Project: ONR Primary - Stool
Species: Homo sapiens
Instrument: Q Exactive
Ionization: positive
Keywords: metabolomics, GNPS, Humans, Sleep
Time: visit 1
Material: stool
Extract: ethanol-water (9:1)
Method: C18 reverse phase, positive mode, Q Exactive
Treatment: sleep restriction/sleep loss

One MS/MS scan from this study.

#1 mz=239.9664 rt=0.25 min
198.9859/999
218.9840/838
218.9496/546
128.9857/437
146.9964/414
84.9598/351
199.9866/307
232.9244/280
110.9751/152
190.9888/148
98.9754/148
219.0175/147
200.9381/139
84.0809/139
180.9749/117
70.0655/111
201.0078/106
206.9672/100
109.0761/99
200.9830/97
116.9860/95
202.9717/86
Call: Reads as inorganic or metal-containing ion.
